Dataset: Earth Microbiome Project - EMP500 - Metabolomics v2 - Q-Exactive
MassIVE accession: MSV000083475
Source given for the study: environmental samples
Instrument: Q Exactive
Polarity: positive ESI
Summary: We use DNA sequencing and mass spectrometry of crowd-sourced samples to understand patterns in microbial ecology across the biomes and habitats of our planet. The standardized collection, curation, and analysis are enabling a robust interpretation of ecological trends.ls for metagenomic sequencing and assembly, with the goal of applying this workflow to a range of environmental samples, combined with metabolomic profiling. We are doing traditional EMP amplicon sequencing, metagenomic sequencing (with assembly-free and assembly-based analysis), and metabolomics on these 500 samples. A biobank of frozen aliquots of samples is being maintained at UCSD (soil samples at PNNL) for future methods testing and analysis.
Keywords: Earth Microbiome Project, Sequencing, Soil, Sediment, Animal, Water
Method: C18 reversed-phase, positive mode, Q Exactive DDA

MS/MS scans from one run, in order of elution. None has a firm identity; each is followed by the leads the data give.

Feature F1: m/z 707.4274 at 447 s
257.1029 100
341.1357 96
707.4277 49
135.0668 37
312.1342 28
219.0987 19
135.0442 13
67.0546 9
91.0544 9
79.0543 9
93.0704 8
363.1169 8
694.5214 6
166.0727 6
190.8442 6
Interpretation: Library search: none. No formula scored well. Fragments with one fitting formula: 166.0727 C6H8N5O+, 135.0668 C6H7N4+, 91.0544 C7H7+, 79.0543 C6H7+, 67.0546 C5H7+.

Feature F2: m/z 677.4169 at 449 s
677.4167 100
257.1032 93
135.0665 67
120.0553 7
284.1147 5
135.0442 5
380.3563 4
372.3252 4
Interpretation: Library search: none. No formula scored well. Fragments with one fitting formula: 135.0665 C6H7N4+, 120.0553 C6H6N3+.

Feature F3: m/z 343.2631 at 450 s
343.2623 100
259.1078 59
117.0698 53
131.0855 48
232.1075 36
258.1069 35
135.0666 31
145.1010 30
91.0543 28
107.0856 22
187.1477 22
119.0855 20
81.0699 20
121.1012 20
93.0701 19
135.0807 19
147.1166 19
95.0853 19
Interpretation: Ion formula probably C23H35O2+. (p = 0.86).
Annotated peaks: 343.2623 C23H35O2+ precursor; 187.1477 C14H19+; 147.1166 C11H15+; 145.1010 C11H13+; 135.0807 C9H11O+; 131.0855 C10H11+; 121.1012 C9H13+; 119.0855 C9H11+; 117.0698 C9H9+; 107.0856 C8H11+; 95.0853 C7H11+; 93.0701 C7H9+; 91.0543 C7H7+; 81.0699 C6H9+

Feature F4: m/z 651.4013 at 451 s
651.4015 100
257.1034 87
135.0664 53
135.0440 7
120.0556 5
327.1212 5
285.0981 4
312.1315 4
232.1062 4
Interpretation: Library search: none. No formula scored well. Fragments with one fitting formula: 135.0664 C6H7N4+, 120.0556 C6H6N3+.

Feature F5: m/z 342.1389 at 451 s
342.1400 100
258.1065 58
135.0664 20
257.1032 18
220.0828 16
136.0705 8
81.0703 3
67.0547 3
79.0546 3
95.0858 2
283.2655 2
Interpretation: Ion formula probably C16H17N6O3+. What was isolated is the M+1 isotope of that ion. (p = 0.72)

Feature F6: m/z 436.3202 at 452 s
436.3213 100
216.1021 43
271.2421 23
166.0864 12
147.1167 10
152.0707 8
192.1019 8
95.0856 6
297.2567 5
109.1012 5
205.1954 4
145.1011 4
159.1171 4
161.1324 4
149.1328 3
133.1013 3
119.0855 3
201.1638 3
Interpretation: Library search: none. Ranked ion formulas (unconfirmed): C29H42NO2+, score 0.61. Assuming C29H42NO2+: main product ions: 297.2567 C22H33+, 271.2421 C20H31+, 216.1021 C13H14NO2+, 205.1954 C15H25+, 201.1638 C15H21+, 192.1019 C11H14NO2+, 166.0864 C9H12NO2+, 161.1324 C12H17+, 159.1171 C12H15+, 152.0707 C8H10NO2+, 149.1328 C11H17+, 147.1167 C11H15+, 145.1011 C11H13+, 133.1013 C10H13+, 119.0855 C9H11+, 109.1012 C8H13+, 95.0856 C7H11+.

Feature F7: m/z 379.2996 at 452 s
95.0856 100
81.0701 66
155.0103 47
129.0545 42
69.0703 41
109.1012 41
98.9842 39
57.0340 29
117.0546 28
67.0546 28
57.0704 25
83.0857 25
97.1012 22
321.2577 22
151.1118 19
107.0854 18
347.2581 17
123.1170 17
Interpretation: Ion formula probably C27H39O+. This scan alone may not settle the call. (p = 0.77).
Annotated peaks: 321.2577 C24H33+; 151.1118 C10H15O+; 123.1170 C9H15+; 109.1012 C8H13+; 107.0854 C8H11+; 97.1012 C7H13+; 95.0856 C7H11+; 83.0857 C6H11+; 81.0701 C6H9+; 69.0703 C5H9+; 67.0546 C5H7+; 57.0704 C4H9+; 57.0340 C3H5O+

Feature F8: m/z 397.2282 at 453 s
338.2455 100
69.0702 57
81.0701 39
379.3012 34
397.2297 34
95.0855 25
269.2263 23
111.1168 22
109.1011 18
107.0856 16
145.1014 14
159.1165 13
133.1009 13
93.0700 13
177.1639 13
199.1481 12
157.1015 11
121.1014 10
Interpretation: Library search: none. No formula scored well. Fragments with one fitting formula: 159.1165 C12H15+, 157.1015 C12H13+, 145.1014 C11H13+, 133.1009 C10H13+, 121.1014 C9H13+, 111.1168 C8H15+, 109.1011 C8H13+, 107.0856 C8H11+, 95.0855 C7H11+, 93.0700 C7H9+, 81.0701 C6H9+, 69.0702 C5H9+.

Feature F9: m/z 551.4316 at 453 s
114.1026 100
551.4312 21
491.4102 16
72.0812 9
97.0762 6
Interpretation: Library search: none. Ranked ion formulas (unconfirmed): C34H55N4O2+, score 0.13. Neutral losses: C2H4O2 to 491.4102. Fragments with one fitting formula: 114.1026 C5H12N3+, 97.0762 C5H9N2+, 72.0812 C4H10N+.

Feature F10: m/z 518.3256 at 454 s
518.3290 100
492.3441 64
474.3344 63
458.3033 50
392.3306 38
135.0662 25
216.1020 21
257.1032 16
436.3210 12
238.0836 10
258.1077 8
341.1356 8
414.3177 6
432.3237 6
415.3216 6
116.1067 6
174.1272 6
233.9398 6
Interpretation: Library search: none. No formula scored well. Neutral losses: CO2 to 474.3344, C2H4O2 to 458.3033. Fragments with one fitting formula: 174.1272 C12H16N+, 135.0662 C6H7N4+, 116.1067 C6H14NO+.

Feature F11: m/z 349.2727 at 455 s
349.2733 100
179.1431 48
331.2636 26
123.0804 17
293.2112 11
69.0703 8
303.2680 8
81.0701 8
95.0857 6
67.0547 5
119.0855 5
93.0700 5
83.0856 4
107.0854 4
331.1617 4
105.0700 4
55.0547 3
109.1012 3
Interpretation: [M+H]+ of C22H36O3; a weak lead is 12,15-Epoxy-13,14-dimethyleicosa-10,12,14-trienoic acid, CCCCCc1oc(C=CCCCCCCCCC(=O)O)c(C)c1C or something close to it. (p = 0.52).
Chance of each structure for C22H36O3 [M+H]+: 12,15-Epoxy-13,14-dimethyleicosa-10,12,14-trienoic acid, CCCCCc1oc(C=CCCCCCCCCC(=O)O)c(C)c1C: 52%; other: 48%
Annotated peaks: 349.2733 C22H37O3+ precursor; 331.2636 C22H35O2+; 303.2680 C21H35O+; 293.2112 C18H29O3+; 179.1431 C12H19O+; 123.0804 C8H11O+; 119.0855 C9H11+; 109.1012 C8H13+; 107.0854 C8H11+; 105.0700 C8H9+; 95.0857 C7H11+; 93.0700 C7H9+; 83.0856 C6H11+; 81.0701 C6H9+; 69.0703 C5H9+; 67.0547 C5H7+; 55.0547 C4H7+

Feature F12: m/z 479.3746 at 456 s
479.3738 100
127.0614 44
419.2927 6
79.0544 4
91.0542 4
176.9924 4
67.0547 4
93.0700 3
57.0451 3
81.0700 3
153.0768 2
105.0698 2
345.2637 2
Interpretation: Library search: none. Ranked ion formulas (unconfirmed): C30H47N4O+, score 0.31. Fragments with one fitting formula: 153.0768 C6H9N4O+, 93.0700 C7H9+, 91.0542 C7H7+, 81.0700 C6H9+, 79.0544 C6H7+, 67.0547 C5H7+, 57.0451 C2H5N2+.

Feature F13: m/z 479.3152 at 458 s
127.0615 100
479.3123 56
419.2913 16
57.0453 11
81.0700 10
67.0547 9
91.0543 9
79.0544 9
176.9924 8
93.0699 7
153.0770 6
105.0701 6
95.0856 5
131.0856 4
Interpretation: Ion formula probably C31H43O4+. Another ion of the same compound would help confirm this.

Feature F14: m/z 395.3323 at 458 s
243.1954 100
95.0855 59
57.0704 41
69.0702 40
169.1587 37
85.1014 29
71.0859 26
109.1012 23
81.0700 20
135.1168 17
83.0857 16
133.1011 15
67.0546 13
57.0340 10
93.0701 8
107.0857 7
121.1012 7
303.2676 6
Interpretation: Ion formula probably C28H43O+. This scan alone may not settle the call. (p = 0.84).
Annotated peaks: 303.2676 C21H35O+; 169.1587 C11H21O+; 135.1168 C10H15+; 133.1011 C10H13+; 121.1012 C9H13+; 109.1012 C8H13+; 107.0857 C8H11+; 95.0855 C7H11+; 93.0701 C7H9+; 85.1014 C6H13+; 83.0857 C6H11+; 81.0700 C6H9+; 71.0859 C5H11+; 69.0702 C5H9+; 67.0546 C5H7+; 57.0704 C4H9+; 57.0340 C3H5O+

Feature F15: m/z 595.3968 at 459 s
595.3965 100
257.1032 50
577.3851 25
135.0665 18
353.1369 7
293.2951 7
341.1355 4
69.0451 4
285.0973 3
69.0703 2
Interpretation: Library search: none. Ranked ion formulas (unconfirmed): C33H51N6O4+, score 0.39. Neutral losses: H2O to 577.3851. Fragments with one fitting formula: 135.0665 C6H7N4+, 69.0451 C3H5N2+.

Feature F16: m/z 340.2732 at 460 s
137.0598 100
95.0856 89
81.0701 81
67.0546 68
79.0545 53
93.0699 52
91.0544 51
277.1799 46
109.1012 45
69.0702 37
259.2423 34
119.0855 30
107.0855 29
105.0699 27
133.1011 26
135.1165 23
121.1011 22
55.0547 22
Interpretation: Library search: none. No formula scored well. Fragments with one fitting formula: 137.0598 C8H9O2+, 135.1165 C10H15+, 133.1011 C10H13+, 121.1011 C9H13+, 119.0855 C9H11+, 109.1012 C8H13+, 107.0855 C8H11+, 105.0699 C8H9+, 95.0856 C7H11+, 93.0699 C7H9+, 91.0544 C7H7+, 81.0701 C6H9+, 79.0545 C6H7+, 69.0702 C5H9+, 67.0546 C5H7+.

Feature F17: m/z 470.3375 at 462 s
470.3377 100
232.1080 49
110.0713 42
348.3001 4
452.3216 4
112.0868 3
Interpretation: Likely formula C28H43N3O3 ([M+H]+, ion C28H44N3O3+). (p = 0.87).
Chance of each structure for C28H43N3O3 [M+H]+: CCCCCCCCCCCCCCCC(=O)NC(Cc1cnc[nH]1)C(=O)Oc1ccccc1 (in silico): 11%; other: 89%
Annotated peaks: 470.3377 C28H44N3O3+ precursor; 348.3001 C21H38N3O+; 232.1080 C12H14N3O2+; 112.0868 C5H10N3+; 110.0713 C5H8N3+

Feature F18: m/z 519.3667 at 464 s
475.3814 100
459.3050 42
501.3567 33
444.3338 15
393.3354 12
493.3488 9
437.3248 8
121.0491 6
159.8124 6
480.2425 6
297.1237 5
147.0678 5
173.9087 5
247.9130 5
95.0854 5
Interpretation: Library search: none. No formula scored well. Neutral losses: H2O to 501.3567, C2H5NO2 to 444.3338.

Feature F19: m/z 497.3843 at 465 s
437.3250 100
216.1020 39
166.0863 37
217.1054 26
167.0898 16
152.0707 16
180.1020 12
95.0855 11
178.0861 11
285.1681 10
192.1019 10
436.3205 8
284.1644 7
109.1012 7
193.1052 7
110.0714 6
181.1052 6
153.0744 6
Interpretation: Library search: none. No formula scored well. Fragments with one fitting formula: 166.0863 C9H12NO2+, 152.0707 C8H10NO2+, 110.0714 C5H8N3+, 109.1012 C8H13+, 95.0855 C7H11+.

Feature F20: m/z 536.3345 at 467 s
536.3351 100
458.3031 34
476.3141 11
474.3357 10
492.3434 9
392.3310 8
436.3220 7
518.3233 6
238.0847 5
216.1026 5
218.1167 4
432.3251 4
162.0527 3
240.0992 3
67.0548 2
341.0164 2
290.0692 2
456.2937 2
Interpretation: Ion formula probably C31H47NNaO5+. (p = 0.69).
Chance of each structure for C31H47NO5 [M+Na]+: CC(=O)OC1CC2(C)C(CC(N)C3C4(C)CCC(O)C(C)C4CCC32C)C1=C(C=CC=C(C)C)C(=O)O: 18%; CC(=O)OC1CC2(C)C(C1=C(C=CC=C(C)C)C(=O)O)C(N)CC1C3(C)CCC(O)C(C)C3CCC12C: 14%; CC(=O)OC1CCC2(C)C(CCC3(C)C2CCC2C4C5(CCC4(C(C)=NO)OC5=O)CCC23C)C1(C)C: 4%; Daphnezomine D, CC(=O)OC1CCC2(C)OC(O)C1(C)C2CCC12C3=[N+]([O-])C4C(CCC45CCCC51)C2CCC3C(C)C: 3%; other: 61%
Annotated peaks: 536.3351 C31H47NNaO5+ precursor; 518.3233 C31H45NNaO4+; 492.3434 C30H47NNaO3+; 476.3141 C29H43NNaO3+; 458.3031 C29H41NNaO2+; 436.3220 C29H42NO2+; 432.3251 C30H42NO+; 392.3310 C28H42N+; 240.0992 C13H15NNaO2+; 238.0847 C13H13NNaO2+; 218.1167 C13H16NO2+; 216.1026 C13H14NO2+; 162.0527 C7H9NNaO2+; 67.0548 C5H7+

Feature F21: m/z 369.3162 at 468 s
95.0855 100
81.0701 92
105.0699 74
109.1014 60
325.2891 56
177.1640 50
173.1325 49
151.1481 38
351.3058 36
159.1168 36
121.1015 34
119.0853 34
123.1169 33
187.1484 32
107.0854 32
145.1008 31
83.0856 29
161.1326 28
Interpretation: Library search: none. Ranked ion formulas (unconfirmed): C26H41O+, score 0.85. Assuming C26H41O+: peaks explained: 325.2891 C24H37+, 187.1484 C14H19+, 177.1640 C13H21+, 173.1325 C13H17+, 161.1326 C12H17+, 159.1168 C12H15+, 151.1481 C11H19+, 145.1008 C11H13+, 123.1169 C9H15+, 121.1015 C9H13+, 119.0853 C9H11+, 109.1014 C8H13+, 107.0854 C8H11+, 105.0699 C8H9+, 95.0855 C7H11+, 83.0856 C6H11+, 81.0701 C6H9+. Neutral losses: H2O to 351.3058.

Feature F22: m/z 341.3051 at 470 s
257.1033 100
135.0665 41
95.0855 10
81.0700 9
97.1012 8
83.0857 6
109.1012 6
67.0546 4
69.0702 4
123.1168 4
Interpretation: Composition C21H41O3+; not identified further. Much of the strong signal is not assigned to this ion.

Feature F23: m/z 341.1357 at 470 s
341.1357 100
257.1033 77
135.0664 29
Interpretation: Likely formula C16H16N6O3 ([M+H]+, ion C16H17N6O3+). (p = 0.74).
Chance of each structure for C16H16N6O3 [M+H]+: clathridimine, CN1C(=N)NC(=Nc2nc(Cc3ccc4c(c3)OCO4)cn2C)C1=O: 13%; Cc1noc(CNc2ncc(Cc3ccc4c(c3)OCO4)c(N)n2)n1 (in silico): 5%; other: 82%
Annotated peaks: 341.1357 C16H17N6O3+ precursor; 257.1033 C13H13N4O2+; 135.0664 C6H7N4+

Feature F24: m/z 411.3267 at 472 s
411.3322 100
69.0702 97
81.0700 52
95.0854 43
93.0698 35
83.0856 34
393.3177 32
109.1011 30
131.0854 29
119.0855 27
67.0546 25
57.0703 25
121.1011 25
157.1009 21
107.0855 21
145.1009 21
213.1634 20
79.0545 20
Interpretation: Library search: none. No formula scored well. Fragments with one fitting formula: 157.1009 C12H13+, 145.1009 C11H13+, 131.0854 C10H11+, 121.1011 C9H13+, 119.0855 C9H11+, 109.1011 C8H13+, 107.0855 C8H11+, 95.0854 C7H11+, 93.0698 C7H9+, 83.0856 C6H11+, 81.0700 C6H9+, 79.0545 C6H7+, 69.0702 C5H9+, 67.0546 C5H7+, 57.0703 C4H9+.

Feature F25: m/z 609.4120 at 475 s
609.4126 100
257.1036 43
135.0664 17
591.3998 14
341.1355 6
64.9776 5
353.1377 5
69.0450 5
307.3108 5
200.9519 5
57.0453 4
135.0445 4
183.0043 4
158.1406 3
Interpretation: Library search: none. Ranked ion formulas (unconfirmed): C34H53N6O4+, score 0.38. Fragments with one fitting formula: 135.0664 C6H7N4+, 69.0450 C3H5N2+.
